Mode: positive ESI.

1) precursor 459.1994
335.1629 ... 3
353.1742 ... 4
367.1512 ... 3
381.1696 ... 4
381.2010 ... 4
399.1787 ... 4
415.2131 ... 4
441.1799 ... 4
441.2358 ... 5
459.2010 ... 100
Ion formula probably C25H31O8+. A better scan would help confirm this. (p = 0.74). tR 7.4 min.
Peak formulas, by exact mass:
335.1629: C22H23O3+
353.1742: C22H25O4+
367.1512: C22H23O5+ (loss of C3H8O3)
381.1696: C23H25O5+ (loss of C2H6O3)
399.1787: C23H27O6+ (loss of C2H4O2)
459.2010: precursor

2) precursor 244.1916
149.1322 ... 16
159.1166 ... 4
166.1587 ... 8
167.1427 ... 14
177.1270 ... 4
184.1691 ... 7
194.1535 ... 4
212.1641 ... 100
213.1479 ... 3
Likely formula C13H25NO3 ([M+H]+, ion C13H26NO3+). (p = 0.87). tR 7.4 min.
Peak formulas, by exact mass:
149.1322: C11H17+ (loss of C2H9NO3)
166.1587: C11H20N+ (loss of C2H6O3)
167.1427: C11H19O+ (loss of C2H7NO2)
184.1691: C11H22NO+ (loss of C2H4O2)
212.1641: C12H22NO2+ (loss of CH4O)

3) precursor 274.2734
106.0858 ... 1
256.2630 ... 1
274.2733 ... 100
Composition C16H36NO2+; not identified further. A better scan would help confirm this. (p = 0.97). tR 7.4 min.
Peak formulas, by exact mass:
106.0858: C4H12NO2+
256.2630: C16H34NO+ (loss of H2O)
274.2733: precursor
Ranked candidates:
Palmitic acid, CCCCCCCCCCCCCCCC(=O)O as [M+NH4]+, p=9%
Lauryldiethanolamine, CCCCCCCCCCCCN(CCO)CCO as [M+H]+, p=4%
not listed, p=87%

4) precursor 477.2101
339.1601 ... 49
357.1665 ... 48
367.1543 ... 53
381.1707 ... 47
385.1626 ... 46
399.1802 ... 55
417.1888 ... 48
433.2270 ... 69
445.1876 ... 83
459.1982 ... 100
Mass differences fit H2O to 459.1982, C2H4O2 to 417.1888. No confident formula. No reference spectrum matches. tR 7.5 min.

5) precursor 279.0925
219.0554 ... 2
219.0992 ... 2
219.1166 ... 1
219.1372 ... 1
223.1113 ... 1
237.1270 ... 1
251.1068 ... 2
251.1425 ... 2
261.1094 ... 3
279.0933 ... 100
Ion formula probably C18H16OP+. This spectrum alone may not be enough to confirm it. tR 7.5 min.

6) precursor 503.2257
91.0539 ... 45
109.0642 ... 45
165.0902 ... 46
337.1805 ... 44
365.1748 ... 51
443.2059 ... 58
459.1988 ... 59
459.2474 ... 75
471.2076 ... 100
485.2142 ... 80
Ion formula probably C27H35O9+. A better scan would help confirm this. (p = 0.80). tR 7.6 min.
Peak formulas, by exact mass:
91.0539: C7H7+
109.0642: C7H9O+
165.0902: C10H13O2+
365.1748: C23H25O4+
443.2059: C25H31O7+ (loss of C2H4O2)
459.1988: C25H31O8+ (loss of C2H4O)
485.2142: C27H33O8+ (loss of H2O)
Ranked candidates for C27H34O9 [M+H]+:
COC(=O)CC1C(C)(C)C2OC34CC2C(=O)C1(C)C3(O)CCC1(C)C(c2ccoc2)OC(=O)CC14O, p=10%
COC(=O)C(O)C1C(C)(C)C2OC34CC2C(=O)C1(C)C3CCC1(C)C(c2ccoc2)OC(=O)CC14O, p=4%
not listed, p=86%

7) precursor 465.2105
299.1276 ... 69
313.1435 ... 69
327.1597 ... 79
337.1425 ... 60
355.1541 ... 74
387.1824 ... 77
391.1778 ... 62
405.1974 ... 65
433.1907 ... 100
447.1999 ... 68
Ion formula probably C24H33O9+. (p = 0.60). tR 7.6 min.
Peak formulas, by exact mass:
299.1276: C18H19O4+
313.1435: C19H21O4+
337.1425: C21H21O4+
355.1541: C21H23O5+
447.1999: C24H31O8+ (loss of H2O)

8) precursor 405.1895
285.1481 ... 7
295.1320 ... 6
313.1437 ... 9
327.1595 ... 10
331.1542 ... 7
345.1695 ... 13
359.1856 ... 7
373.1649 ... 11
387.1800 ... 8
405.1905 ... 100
Likely formula C22H28O7 ([M+H]+, ion C22H29O7+). (p = 0.90). tR 7.6 min.
Peak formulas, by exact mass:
285.1481: C18H21O3+
295.1320: C19H19O3+
345.1695: C20H25O5+ (loss of C2H4O2)
387.1800: C22H27O6+ (loss of H2O)
405.1905: precursor

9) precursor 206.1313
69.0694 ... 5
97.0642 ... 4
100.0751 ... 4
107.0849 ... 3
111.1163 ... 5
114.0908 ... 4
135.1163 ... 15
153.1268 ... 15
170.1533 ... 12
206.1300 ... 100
Mass differences fit HCl to 170.1533. Small ions: 170.1533 C10H20NO+, 153.1268 C10H17O+, 135.1163 C10H15+, 114.0908 C6H12NO+, 111.1163 C8H15+, 100.0751 C5H10NO+, 69.0694 C5H9+. No confident formula. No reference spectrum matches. tR 7.6 min.

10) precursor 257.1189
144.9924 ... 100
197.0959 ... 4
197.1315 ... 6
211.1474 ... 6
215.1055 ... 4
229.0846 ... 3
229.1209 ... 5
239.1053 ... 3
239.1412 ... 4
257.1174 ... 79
Probably not a sample metabolite as such: calcium adduct ion, CaC13H22ONa+. (p = 0.74). tR 7.8 min.

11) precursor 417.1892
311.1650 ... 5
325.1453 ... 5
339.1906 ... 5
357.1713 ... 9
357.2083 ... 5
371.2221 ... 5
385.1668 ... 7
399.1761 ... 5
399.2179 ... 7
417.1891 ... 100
Ion formula probably C23H29O7+. May be an in-source fragment. tR 7.8 min.

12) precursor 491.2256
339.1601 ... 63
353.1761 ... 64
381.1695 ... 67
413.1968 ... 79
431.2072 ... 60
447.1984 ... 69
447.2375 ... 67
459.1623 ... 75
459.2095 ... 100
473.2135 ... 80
Ion formula probably C26H35O9+. (p = 0.59). tR 7.8 min.
Peak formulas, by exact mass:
381.1695: C23H25O5+
447.1984: C24H31O8+ (loss of C2H4O)
447.2375: C25H35O7+ (loss of CO2)
473.2135: C26H33O8+ (loss of H2O)

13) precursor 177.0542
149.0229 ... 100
[M+H-H2O]+ of C10H10O4; best candidate, uncertain: Monoethyl phthalate, CCOC(=O)c1ccccc1C(=O)O. (p = 0.63). tR 7.9 min.
Peak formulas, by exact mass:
149.0229: C8H5O3+ (loss of C2H4)
Ranked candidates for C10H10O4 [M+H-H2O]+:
Monoethyl phthalate, CCOC(=O)c1ccccc1C(=O)O, p=63%
not listed, p=37%

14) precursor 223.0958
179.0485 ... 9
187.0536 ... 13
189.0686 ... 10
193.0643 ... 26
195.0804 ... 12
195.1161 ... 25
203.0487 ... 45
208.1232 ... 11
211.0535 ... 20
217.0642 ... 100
Composition C12H15O4+; not identified further. A better scan would help confirm this. tR 7.9 min.

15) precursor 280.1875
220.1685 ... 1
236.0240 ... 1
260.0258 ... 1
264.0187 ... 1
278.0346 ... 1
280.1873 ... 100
Composition C14H27NNaO3+; not identified further. Another ion of the same compound would help confirm this. tR 8.1 min.

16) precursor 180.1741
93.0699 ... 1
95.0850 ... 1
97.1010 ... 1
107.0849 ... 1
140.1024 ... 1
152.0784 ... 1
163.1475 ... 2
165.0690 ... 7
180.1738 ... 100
Composition C12H22N+; not identified further. May be an in-source fragment. tR 8.1 min.

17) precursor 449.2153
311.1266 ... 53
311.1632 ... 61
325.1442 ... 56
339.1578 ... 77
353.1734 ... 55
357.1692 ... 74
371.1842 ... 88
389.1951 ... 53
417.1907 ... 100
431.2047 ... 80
Likely formula C24H32O8 ([M+H]+, ion C24H33O8+). A better scan would help confirm this. (p = 0.81). tR 8.1 min.
Peak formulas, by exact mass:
311.1632: C20H23O3+
339.1578: C21H23O4+
353.1734: C22H25O4+ (loss of C2H8O4)
357.1692: C21H25O5+ (loss of C3H8O3)
371.1842: C22H27O5+ (loss of C2H6O3)
389.1951: C22H29O6+ (loss of C2H4O2)
417.1907: C23H29O7+ (loss of CH4O)
431.2047: C24H31O7+ (loss of H2O)

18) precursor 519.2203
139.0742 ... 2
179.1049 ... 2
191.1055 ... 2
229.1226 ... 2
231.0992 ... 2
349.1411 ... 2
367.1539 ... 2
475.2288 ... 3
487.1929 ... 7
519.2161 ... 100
Mass differences fit CH4O to 487.1929, CO2 to 475.2288. No confident formula. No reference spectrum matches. tR 8.2 min.

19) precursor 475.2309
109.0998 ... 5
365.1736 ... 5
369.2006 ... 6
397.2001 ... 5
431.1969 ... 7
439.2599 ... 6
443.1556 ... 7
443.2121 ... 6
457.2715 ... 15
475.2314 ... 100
Ion formula probably C26H35O8+. (p = 0.84). tR 8.3 min.
Peak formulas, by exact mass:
109.0998: C8H13+
365.1736: C23H25O4+
397.2001: C24H29O5+ (loss of C2H6O3)
475.2314: precursor

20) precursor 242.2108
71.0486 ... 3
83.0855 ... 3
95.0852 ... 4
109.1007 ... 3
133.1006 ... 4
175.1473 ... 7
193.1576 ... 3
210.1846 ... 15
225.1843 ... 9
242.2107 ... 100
Tentatively methyl (Z)-13-aminotridec-8-enoate, COC(=O)CCCCCCC=CCCCCN or a related isomer (C14H27NO2, [M+H]+). (p = 0.52). tR 8.3 min.
Peak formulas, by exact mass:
71.0486: C4H7O+
83.0855: C6H11+
95.0852: C7H11+
109.1007: C8H13+
133.1006: C10H13+
175.1473: C13H19+ (loss of CH9NO2)
193.1576: C13H21O+ (loss of CH7NO)
210.1846: C13H24NO+ (loss of CH4O)
225.1843: C14H25O2+ (loss of NH3)
242.2107: precursor
Ranked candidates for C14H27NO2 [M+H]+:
methyl (Z)-13-aminotridec-8-enoate, COC(=O)CCCCCCC=CCCCCN, p=52%
not listed, p=48%

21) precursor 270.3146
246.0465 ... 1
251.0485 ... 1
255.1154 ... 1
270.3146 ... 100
Composition C18H40N+; not identified further. A better scan would help confirm this. tR 8.6 min.

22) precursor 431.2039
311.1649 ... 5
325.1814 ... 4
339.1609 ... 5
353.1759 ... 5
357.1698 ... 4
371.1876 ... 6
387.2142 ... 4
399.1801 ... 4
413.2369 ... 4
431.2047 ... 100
Ion formula probably C24H31O7+. A better scan would help confirm this. tR 8.6 min.

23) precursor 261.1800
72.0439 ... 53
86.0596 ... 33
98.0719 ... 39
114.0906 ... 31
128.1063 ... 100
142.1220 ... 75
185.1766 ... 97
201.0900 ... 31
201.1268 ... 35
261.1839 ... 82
Likely formula C12H24N2O4 ([M+H]+, ion C12H25N2O4+). (p = 0.84). tR 8.6 min.
Peak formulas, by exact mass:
72.0439: C3H6NO+
86.0596: C4H8NO+
114.0906: C6H12NO+
128.1063: C7H14NO+
142.1220: C8H16NO+

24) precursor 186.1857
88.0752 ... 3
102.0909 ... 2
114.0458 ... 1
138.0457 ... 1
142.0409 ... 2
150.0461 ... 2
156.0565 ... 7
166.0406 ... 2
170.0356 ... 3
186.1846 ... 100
Small ions: 102.0909 C5H12NO+, 88.0752 C4H10NO+. No confident formula. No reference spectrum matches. tR 8.7 min.

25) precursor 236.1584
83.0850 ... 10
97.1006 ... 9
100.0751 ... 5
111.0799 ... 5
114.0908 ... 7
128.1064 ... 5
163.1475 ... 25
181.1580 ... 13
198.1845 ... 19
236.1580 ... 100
Ion formula probably C12H25ClNO+. The selected precursor is its M+2 isotope peak. (p = 0.75). tR 8.8 min.

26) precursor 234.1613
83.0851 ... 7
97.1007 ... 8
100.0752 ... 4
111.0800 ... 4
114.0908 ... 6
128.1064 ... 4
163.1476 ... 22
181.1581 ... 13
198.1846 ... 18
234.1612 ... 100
Ion formula probably C12H25ClNO+. (p = 0.79). tR 8.8 min.
Peak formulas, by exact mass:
83.0851: C6H11+
97.1007: C7H13+
100.0752: C5H10NO+
111.0800: C7H11O+
114.0908: C6H12NO+
128.1064: C7H14NO+
198.1846: C12H24NO+ (loss of HCl)
234.1612: precursor

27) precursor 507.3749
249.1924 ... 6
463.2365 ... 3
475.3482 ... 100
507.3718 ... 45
Ion formula probably C27H52N2NaO5+. (p = 0.85). tR 8.9 min.
Peak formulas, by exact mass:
249.1924: C13H26N2NaO+
475.3482: C26H48N2NaO4+ (loss of CH4O)
507.3718: precursor
Ranked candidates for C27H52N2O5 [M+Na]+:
CCCCCCCCCCCCCC=CC(O)C(CO)NC(=O)CCCCCCNC(=O)OC, p=11%
not listed, p=89%

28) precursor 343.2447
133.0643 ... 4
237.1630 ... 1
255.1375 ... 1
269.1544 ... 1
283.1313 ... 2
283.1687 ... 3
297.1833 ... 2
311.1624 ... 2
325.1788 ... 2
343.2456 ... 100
Composition C17H36NaO5+; not identified further. Another ion of the same compound would help confirm this. tR 9.1 min.

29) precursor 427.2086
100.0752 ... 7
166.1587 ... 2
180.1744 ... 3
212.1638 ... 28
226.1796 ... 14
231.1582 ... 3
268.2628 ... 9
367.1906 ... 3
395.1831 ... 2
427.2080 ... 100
Small ions: 166.1587 C11H20N+, 100.0752 C5H10NO+. No confident formula. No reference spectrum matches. tR 9.1 min.

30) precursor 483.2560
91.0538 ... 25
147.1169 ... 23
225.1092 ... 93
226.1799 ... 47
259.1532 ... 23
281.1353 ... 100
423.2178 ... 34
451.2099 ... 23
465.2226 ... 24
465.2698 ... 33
Likely formula C23H40O9 ([M+Na]+, ion C23H40NaO9+). A better scan would help confirm this. (p = 0.92). tR 9.1 min.
Peak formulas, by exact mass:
91.0538: C7H7+
147.1169: C11H15+
225.1092: C10H18NaO4+
259.1532: C13H23O5+
281.1353: C13H22NaO5+

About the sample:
Source given for the study: environmental samples
MS platform: Q Exactive
Sample: material: deep seawater dissolved organic matter; setting: Station M, Pacific, deep water (>500 m)
Study: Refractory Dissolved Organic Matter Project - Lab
